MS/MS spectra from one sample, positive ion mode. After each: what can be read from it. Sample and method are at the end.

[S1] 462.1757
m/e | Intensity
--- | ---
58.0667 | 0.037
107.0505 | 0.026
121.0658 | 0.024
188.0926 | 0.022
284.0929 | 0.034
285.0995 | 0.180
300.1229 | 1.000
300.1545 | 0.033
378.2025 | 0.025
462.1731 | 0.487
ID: C23H28NO9+; most likely C23H27NO9 as [M+H]+. No structure assigned. (p = 0.87). Collision energy 27.5.
Peak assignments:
  462.1731 C23H28NO9+ (precursor)
  300.1229 C17H18NO4+
  285.0995 C16H15NO4+•

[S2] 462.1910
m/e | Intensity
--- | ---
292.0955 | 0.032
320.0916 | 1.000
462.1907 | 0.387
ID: Best ion formula, uncertain: C27H28NO6+. (p = 0.71). Collision energy 27.5.
Peak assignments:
  462.1907 C27H28NO6+ (precursor)
  320.0916 C19H14NO4+

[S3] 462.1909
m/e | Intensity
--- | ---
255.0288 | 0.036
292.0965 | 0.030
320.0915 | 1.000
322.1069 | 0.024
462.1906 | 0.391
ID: Best ion formula, uncertain: C27H28NO6+. (p = 0.71). Collision energy 27.5.
Peak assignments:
  462.1906 C27H28NO6+ (precursor)
  320.0915 C19H14NO4+

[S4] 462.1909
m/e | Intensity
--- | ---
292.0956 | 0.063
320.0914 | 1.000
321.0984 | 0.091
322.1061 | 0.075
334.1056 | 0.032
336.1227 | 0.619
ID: Best ion formula, uncertain: C27H28NO6+. (p = 0.71). Collision energy 27.5.
Peak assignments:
  336.1227 C20H18NO4+
  320.0914 C19H14NO4+

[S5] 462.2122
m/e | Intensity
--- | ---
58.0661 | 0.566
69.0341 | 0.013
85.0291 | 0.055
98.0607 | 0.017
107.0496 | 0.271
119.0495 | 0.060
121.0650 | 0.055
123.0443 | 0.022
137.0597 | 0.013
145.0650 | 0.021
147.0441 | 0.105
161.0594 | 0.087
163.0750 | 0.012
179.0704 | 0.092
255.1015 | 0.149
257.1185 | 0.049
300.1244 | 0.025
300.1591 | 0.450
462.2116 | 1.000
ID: Best ion formula, uncertain: C24H32NO8+. (p = 0.65). Collision energy 27.5.
Peak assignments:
  462.2116 C24H32NO8+ (precursor)
  300.1591 C18H22NO3+
  300.1244 C17H18NO4+
  257.1185 C16H17O3+
  255.1015 C16H15O3+
  179.0704 C10H11O3+
  161.0594 C10H9O2+
  147.0441 C9H7O2+
  121.0650 C8H9O+
  119.0495 C8H7O+
  107.0496 C7H7O+
  85.0291 C4H5O2+
  58.0661 C3H8N+

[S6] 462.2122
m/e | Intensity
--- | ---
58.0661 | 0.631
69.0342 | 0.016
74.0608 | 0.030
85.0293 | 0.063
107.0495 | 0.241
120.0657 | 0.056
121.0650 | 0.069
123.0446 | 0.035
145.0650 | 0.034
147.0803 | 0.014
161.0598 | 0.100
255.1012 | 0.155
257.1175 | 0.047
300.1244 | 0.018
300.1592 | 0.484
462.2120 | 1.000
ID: Best ion formula, uncertain: C24H32NO8+. (p = 0.65). Collision energy 27.5.
Peak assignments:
  462.2120 C24H32NO8+ (precursor)
  300.1592 C18H22NO3+
  257.1175 C16H17O3+
  255.1012 C16H15O3+
  161.0598 C10H9O2+
  145.0650 C10H9O+
  123.0446 C7H7O2+
  121.0650 C8H9O+
  120.0657 C4H10NO3+
  107.0495 C7H7O+
  85.0293 C4H5O2+
  74.0608 C3H8NO+
  58.0661 C3H8N+

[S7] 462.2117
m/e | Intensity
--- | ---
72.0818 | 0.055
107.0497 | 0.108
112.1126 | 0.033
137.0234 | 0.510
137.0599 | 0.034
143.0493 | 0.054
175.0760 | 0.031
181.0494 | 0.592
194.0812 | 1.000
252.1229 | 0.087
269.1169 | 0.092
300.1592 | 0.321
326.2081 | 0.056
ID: Formula candidates: C24H32NO8+, score 0.80. If C24H32NO8+: main product ions: 300.1592 C18H22NO3+, 269.1169 C17H17O3+, 252.1229 C13H18NO4+, 194.0812 C10H12NO3+, 181.0494 C9H9O4+, 143.0493 C10H7O+, 137.0234 C7H5O3+, 107.0497 C7H7O+. Losses from the precursor: C6H10O5 to 300.1592. Collision energy 27.5.

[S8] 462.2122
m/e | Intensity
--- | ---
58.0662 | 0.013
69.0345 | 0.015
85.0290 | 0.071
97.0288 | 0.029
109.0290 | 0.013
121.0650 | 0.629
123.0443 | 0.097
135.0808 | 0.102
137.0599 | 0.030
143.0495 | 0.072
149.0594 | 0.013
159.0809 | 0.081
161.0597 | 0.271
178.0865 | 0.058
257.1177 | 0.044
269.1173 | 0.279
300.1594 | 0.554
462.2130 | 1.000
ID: Best ion formula, uncertain: C24H32NO8+. (p = 0.90). Collision energy 27.5.
Peak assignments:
  462.2130 C24H32NO8+ (precursor)
  300.1594 C18H22NO3+
  269.1173 C17H17O3+
  257.1177 C16H17O3+
  178.0865 C10H12NO2+
  161.0597 C10H9O2+
  159.0809 C11H11O+
  143.0495 C10H7O+
  137.0599 C8H9O2+
  135.0808 C9H11O+
  123.0443 C7H7O2+
  121.0650 C8H9O+
  97.0288 C5H5O2+
  85.0290 C4H5O2+

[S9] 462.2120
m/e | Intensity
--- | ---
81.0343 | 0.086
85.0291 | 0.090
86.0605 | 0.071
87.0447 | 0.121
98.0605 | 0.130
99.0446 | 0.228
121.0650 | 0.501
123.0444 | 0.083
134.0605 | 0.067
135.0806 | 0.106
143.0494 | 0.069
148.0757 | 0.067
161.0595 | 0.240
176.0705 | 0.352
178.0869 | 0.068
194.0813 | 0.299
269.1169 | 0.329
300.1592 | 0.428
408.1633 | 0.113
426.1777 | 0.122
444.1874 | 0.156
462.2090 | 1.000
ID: Formula candidates: C24H32NO8+, score 0.77. If C24H32NO8+: peaks explained: 300.1592 C18H22NO3+, 269.1169 C17H17O3+, 194.0813 C10H12NO3+, 178.0869 C10H12NO2+, 176.0705 C10H10NO2+, 161.0595 C10H9O2+, 143.0494 C10H7O+, 135.0806 C9H11O+, 123.0444 C7H7O2+, 121.0650 C8H9O+, 99.0446 C5H7O2+, 87.0447 C4H7O2+, 85.0291 C4H5O2+, 81.0343 C5H5O+. Losses from the precursor: C6H10O5 to 300.1592. Collision energy 27.5.

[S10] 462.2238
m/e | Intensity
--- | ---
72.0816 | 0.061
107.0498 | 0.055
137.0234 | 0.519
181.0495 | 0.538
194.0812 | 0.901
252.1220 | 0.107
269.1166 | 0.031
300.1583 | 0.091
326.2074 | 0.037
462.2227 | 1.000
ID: Best ion formula, uncertain: C23H32N3O7+. (p = 0.51). Collision energy 27.5.
Peak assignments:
  462.2227 C23H32N3O7+ (precursor)
  326.2074 C16H28N3O4+
  194.0812 C10H12NO3+
  181.0495 C9H9O4+
  137.0234 C7H5O3+
  107.0498 C7H7O+
  72.0816 C4H10N+

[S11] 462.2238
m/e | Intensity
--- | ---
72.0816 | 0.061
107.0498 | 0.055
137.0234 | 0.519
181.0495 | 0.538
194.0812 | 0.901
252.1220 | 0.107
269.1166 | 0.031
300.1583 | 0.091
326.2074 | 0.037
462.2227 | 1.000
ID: Best ion formula, uncertain: C23H32N3O7+. (p = 0.51). Collision energy 27.5.
Peak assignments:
  462.2227 C23H32N3O7+ (precursor)
  326.2074 C16H28N3O4+
  194.0812 C10H12NO3+
  181.0495 C9H9O4+
  137.0234 C7H5O3+
  107.0498 C7H7O+
  72.0816 C4H10N+

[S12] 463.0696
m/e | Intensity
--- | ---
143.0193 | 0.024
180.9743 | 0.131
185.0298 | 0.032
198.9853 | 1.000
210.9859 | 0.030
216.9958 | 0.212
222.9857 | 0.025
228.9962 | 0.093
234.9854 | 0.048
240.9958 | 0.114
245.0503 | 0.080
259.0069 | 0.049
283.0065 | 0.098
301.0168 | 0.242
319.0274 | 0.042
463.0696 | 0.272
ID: Formula candidates: C15H20NaO15+, score 0.43. Losses from the precursor: C6H10O5 to 301.0168. Collision energy 27.5.

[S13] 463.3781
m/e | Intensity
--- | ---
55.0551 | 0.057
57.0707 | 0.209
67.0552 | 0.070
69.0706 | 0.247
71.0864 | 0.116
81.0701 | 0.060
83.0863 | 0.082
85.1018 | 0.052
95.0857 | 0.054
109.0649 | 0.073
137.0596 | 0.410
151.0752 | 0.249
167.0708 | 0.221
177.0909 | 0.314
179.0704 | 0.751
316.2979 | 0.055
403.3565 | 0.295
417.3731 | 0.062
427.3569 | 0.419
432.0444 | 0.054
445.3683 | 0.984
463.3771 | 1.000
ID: C29H51O4+; most likely C29H50O4 as [M+H]+. No structure assigned. (p = 0.80). Collision energy 27.5.
Peak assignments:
  463.3771 C29H51O4+ (precursor)
  445.3683 C29H49O3+ (H2O lost)
  427.3569 C29H47O2+ (2 H2O lost)
  417.3731 C28H49O2+ (CH2O2 lost)
  403.3565 C27H47O2+ (C2H4O2 lost)
  179.0704 C10H11O3+
  177.0909 C11H13O2+
  167.0708 C9H11O3+
  151.0752 C9H11O2+
  137.0596 C8H9O2+
  109.0649 C7H9O+
  95.0857 C7H11+
  85.1018 C6H13+
  83.0863 C6H11+
  81.0701 C6H9+
  71.0864 C5H11+
  69.0706 C5H9+
  67.0552 C5H7+
  57.0707 C4H9+
  55.0551 C4H7+
Chance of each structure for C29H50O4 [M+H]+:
  0.12 CC1=C(C)C(=O)C2(CCC(C)(O)CCCC(C)CCCC(C)CCCC(C)C)OC2(C)C1=O
  0.08 Alpha-Tocospiro A, CC(=O)C1(O)C(C)=C(C)C(=O)C12CCC(C)(CCCC(C)CCCC(C)CCCC(C)C)O2
  0.08 CC1=C(CCC(C)(O)CCCC(C)CCCC(C)CCCC(C)C)C(=O)C2(C)OC2(C)C1=O
  0.06 CC(=O)C12OC(C)(CCCC(C)CCCC(C)CCCC(C)C)CCC1(O)C(=O)C(C)=C2C
  0.04 CC1=C(C)C(=O)C2(CCC(C)(CCCC(C)CCCC(C)CCCC(C)C)O2)C(C)(O)C1=O
  0.62 something else

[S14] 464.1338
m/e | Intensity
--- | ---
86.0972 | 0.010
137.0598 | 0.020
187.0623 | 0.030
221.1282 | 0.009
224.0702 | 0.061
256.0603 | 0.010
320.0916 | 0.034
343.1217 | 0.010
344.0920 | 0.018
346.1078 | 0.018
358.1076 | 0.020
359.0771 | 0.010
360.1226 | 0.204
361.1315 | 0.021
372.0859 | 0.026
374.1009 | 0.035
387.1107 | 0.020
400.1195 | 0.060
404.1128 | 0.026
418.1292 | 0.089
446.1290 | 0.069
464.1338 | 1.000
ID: C25H22NO8+; most likely C25H21NO8 as [M+H]+. No structure assigned. (p = 0.72). Collision energy 27.5.
Peak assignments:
  464.1338 C25H22NO8+ (precursor)
  418.1292 C24H20NO6+ (CH2O2 lost)
  404.1128 C23H18NO6+ (C2H4O2 lost)
  400.1195 C24H18NO5+ (CH2O2 + H2O lost)
  374.1009 C19H18O8+•
  372.0859 C22H14NO5+ (C3H8O3 lost)
  361.1315 C22H19NO4+•
  360.1226 C22H18NO4+
  359.0771 C18H15O8+
  358.1076 C22H16NO4+
  346.1078 C21H16NO4+
  344.0920 C21H14NO4+
  320.0916 C19H14NO4+
  256.0603 C14H10NO4+
  224.0702 C14H10NO2+
  187.0623 C11H9NO2+•
  137.0598 C8H9O2+
  86.0972 C5H12N+

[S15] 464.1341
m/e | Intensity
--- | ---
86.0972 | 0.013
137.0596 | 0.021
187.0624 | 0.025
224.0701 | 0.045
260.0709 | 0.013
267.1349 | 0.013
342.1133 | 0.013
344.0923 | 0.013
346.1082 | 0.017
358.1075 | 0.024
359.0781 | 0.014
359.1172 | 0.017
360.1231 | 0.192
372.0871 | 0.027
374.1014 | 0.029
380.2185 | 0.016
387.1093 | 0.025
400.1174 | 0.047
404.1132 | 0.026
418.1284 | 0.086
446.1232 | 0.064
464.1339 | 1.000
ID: C25H22NO8+; most likely C25H21NO8 as [M+H]+. No structure assigned. (p = 0.72). Collision energy 27.5.
Peak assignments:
  464.1339 C25H22NO8+ (precursor)
  446.1232 C25H20NO7+ (H2O lost)
  418.1284 C24H20NO6+ (CH2O2 lost)
  404.1132 C23H18NO6+ (C2H4O2 lost)
  400.1174 C24H18NO5+ (CH2O2 + H2O lost)
  387.1093 C20H19O8+ (C5H3N lost)
  374.1014 C22H16NO5+ (C3H6O3 lost)
  372.0871 C22H14NO5+ (C3H8O3 lost)
  360.1231 C22H18NO4+
  358.1075 C22H16NO4+
  346.1082 C21H16NO4+
  344.0923 C21H14NO4+
  342.1133 C22H16NO3+
  260.0709 C17H10NO2+
  224.0701 C14H10NO2+
  187.0624 C11H9NO2+•
  137.0596 C8H9O2+
  86.0972 C5H12N+

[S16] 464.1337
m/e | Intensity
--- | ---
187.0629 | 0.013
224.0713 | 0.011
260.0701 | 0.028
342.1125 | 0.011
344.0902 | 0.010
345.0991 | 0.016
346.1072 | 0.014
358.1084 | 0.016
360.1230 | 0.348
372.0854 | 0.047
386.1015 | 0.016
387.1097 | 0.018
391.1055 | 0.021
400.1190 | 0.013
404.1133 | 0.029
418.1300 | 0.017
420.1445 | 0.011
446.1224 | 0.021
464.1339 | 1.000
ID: C25H22NO8+; most likely C25H21NO8 as [M+H]+. No structure assigned. (p = 0.75). Collision energy 27.5.
Peak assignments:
  464.1339 C25H22NO8+ (precursor)
  446.1224 C25H20NO7+ (H2O lost)
  418.1300 C24H20NO6+ (CH2O2 lost)
  404.1133 C23H18NO6+ (C2H4O2 lost)
  386.1015 C23H16NO5+ (C2H6O3 lost)
  372.0854 C22H14NO5+ (C3H8O3 lost)
  360.1230 C22H18NO4+
  358.1084 C22H16NO4+
  346.1072 C21H16NO4+
  260.0701 C17H10NO2+

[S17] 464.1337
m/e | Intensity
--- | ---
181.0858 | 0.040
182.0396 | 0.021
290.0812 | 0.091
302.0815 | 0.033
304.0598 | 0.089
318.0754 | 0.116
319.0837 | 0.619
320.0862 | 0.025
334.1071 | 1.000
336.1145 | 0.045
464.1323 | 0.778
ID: Formula candidates: C17H26N3O10S+, score 0.52. Top candidate: [M+H]+ of C17H25N3O10S. If C17H26N3O10S+: peaks explained: 334.1071 C12H20N3O6S+, 318.0754 C11H16N3O6S+, 304.0598 C10H14N3O6S+, 290.0812 C10H16N3O5S+, 181.0858 C10H13O3+. Losses from the precursor: C6H10O4 to 318.0754. Collision energy 27.5.

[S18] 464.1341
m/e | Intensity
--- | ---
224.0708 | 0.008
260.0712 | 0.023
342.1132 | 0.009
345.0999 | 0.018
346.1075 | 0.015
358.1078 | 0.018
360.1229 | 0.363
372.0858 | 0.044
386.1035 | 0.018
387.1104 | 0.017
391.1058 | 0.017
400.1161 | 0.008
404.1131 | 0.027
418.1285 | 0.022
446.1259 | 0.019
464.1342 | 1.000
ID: C25H22NO8+; most likely C25H21NO8 as [M+H]+. No structure assigned. (p = 0.75). Collision energy 27.5.
Peak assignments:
  464.1342 C25H22NO8+ (precursor)
  418.1285 C24H20NO6+ (CH2O2 lost)
  404.1131 C23H18NO6+ (C2H4O2 lost)
  386.1035 C23H16NO5+ (C2H6O3 lost)
  372.0858 C22H14NO5+ (C3H8O3 lost)
  360.1229 C22H18NO4+
  358.1078 C22H16NO4+
  346.1075 C21H16NO4+
  260.0712 C17H10NO2+

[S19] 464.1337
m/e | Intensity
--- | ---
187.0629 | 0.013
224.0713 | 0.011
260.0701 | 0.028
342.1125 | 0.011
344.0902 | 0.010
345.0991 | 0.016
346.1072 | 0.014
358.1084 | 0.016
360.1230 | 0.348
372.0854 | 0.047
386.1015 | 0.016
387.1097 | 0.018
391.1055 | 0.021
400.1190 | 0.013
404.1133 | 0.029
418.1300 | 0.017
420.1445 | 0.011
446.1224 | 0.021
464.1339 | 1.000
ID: C25H22NO8+; most likely C25H21NO8 as [M+H]+. No structure assigned. (p = 0.75). Collision energy 27.5.
Peak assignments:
  464.1339 C25H22NO8+ (precursor)
  446.1224 C25H20NO7+ (H2O lost)
  418.1300 C24H20NO6+ (CH2O2 lost)
  404.1133 C23H18NO6+ (C2H4O2 lost)
  386.1015 C23H16NO5+ (C2H6O3 lost)
  372.0854 C22H14NO5+ (C3H8O3 lost)
  360.1230 C22H18NO4+
  358.1084 C22H16NO4+
  346.1072 C21H16NO4+
  260.0701 C17H10NO2+

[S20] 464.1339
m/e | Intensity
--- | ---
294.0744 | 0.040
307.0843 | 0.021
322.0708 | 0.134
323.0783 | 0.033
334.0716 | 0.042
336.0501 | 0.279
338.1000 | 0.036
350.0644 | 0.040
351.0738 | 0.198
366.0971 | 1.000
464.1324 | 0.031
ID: Formula candidates: C17H26N3O10S+, score 0.24. Collision energy 27.5.

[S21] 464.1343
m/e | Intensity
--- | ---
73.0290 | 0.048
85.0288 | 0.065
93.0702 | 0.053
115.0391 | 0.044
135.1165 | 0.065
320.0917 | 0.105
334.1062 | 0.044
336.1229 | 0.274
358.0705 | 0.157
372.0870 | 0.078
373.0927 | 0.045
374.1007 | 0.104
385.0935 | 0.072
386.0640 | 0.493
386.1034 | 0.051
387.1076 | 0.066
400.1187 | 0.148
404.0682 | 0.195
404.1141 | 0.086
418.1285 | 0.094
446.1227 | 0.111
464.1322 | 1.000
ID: Best ion formula, uncertain: C25H22NO8+. (p = 0.83). Collision energy 27.5.
Peak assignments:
  464.1322 C25H22NO8+ (precursor)
  446.1227 C25H20NO7+ (H2O lost)
  418.1285 C24H20NO6+ (CH2O2 lost)
  404.1141 C23H18NO6+ (C2H4O2 lost)
  400.1187 C24H18NO5+ (CH2O2 + H2O lost)
  387.1076 C20H19O8+ (C5H3N lost)
  386.1034 C23H16NO5+ (C2H6O3 lost)
  385.0935 C20H17O8+ (C5H5N lost)
  374.1007 C19H18O8+•
  373.0927 C19H17O8+ (C6H5N lost)
  372.0870 C22H14NO5+ (C3H8O3 lost)
  358.0705 C21H12NO5+
  336.1229 C20H18NO4+
  320.0917 C19H14NO4+
  115.0391 C5H7O3+
  93.0702 C7H9+
  85.0288 C4H5O2+
  73.0290 C3H5O2+
Chance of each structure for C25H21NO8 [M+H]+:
  0.18 CC(C)c1cc(-c2cc(C(=O)O)cc(C(=O)O)c2)c(N)c(-c2cc(C(=O)O)cc(C(=O)O)c2)c1
  0.82 something else

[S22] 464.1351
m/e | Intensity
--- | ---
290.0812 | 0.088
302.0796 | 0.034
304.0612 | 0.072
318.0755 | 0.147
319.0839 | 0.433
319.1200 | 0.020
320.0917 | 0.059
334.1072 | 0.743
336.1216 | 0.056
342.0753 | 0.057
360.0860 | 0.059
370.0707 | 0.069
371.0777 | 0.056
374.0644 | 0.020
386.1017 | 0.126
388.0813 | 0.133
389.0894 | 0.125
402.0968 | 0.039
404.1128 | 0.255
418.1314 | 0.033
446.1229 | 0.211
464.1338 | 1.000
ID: Formula candidates: C25H22NO8+, score 0.63; C20H27NNaO8S+, score 0.32. If C25H22NO8+: peaks explained: 446.1229 C25H20NO7+, 404.1128 C23H18NO6+, 402.0968 C23H16NO6+, 388.0813 C22H14NO6+, 386.1017 C23H16NO5+, 371.0777 C19H15O8+, 370.0707 C22H12NO5+, 360.0860 C21H14NO5+, 342.0753 C21H12NO4+, 334.1072 C20H16NO4+, 320.0917 C19H14NO4+, 318.0755 C19H12NO4+, 304.0612 C18H10NO4+, 290.0812 C18H12NO3+. Collision energy 27.5.

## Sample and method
Species named by the depositors: Coptis chinensis
Mass spectrometer: Q Exactive
Dataset: Reference metabolome of Coptis chinensis, several tissues, redundant spectra removed
